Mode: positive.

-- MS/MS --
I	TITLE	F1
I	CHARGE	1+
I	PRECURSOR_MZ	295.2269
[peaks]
55.0550 | 140 = C4H7+; 67.0549 | 310 = C5H7+; 69.0706 | 239 = C5H9+; 79.0548 | 173 = C6H7+
81.0706 | 398 = C6H9+; 83.0861 | 116 = C6H11+; 88.0762 | 223; 91.0547 | 157 = C7H7+
93.0704 | 357 = C7H9+; 95.0861 | 407 = C7H11+; 97.0651 | 144 = C6H9O+; 99.0809 | 121 = C6H11O+
107.0857 | 159 = C8H11+; 109.1018 | 260 = C8H13+; 121.1016 | 157 = C9H13+; 133.1013 | 154 = C10H13+
137.0963 | 138 = C9H13O+; 184.0197 | 295; 240.0819 | 126; 277.2163 | 587
278.2196 | 150; 295.2264 | 999 = C18H31O3+ (precursor)
ID: Composition C18H31O3+; not identified further. Estimated probability 1.00. RT 17.6 min.

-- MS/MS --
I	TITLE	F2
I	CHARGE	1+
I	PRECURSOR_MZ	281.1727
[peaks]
55.0550 | 26 = C4H7+; 67.0548 | 18 = C5H7+; 69.0705 | 27 = C5H9+; 79.0551 | 21 = C6H7+
81.0343 | 26 = C5H5O+; 81.0704 | 30 = C6H9+; 93.0704 | 32 = C7H9+; 95.0862 | 23 = C7H11+
105.0705 | 22 = C8H9+; 107.0858 | 27 = C8H11+; 109.0646 | 23 = C7H9O+; 109.1017 | 26 = C8H13+
117.0705 | 19 = C9H9+; 125.0964 | 23 = C8H13O+; 127.0393 | 19 = C6H7O3+; 131.0861 | 24 = C10H11+
134.0971 | 36; 137.0602 | 28 = C8H9O2+; 235.1698 | 23; 263.1654 | 38
263.2003 | 27; 281.1733 | 999 = C14H26NaO4+ (precursor)
ID: Best ion formula, uncertain: C14H26NaO4+. This spectrum alone may not be enough to confirm it. Estimated probability 0.71. RT 17.6 min.

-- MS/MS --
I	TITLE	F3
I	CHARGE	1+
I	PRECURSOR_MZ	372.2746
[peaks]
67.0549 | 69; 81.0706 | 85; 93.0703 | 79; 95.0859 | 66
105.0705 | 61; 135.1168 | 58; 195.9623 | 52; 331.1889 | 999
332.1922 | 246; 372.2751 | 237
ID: Best ion formula, uncertain: C20H38NO5+. This ion alone may not settle the call. Much of the strong signal is not assigned to this ion. RT 17.6 min.

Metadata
Sample origin: Cyrtopodium glutiniferum
Mass spectrometer: Q Exactive Plus
Preparation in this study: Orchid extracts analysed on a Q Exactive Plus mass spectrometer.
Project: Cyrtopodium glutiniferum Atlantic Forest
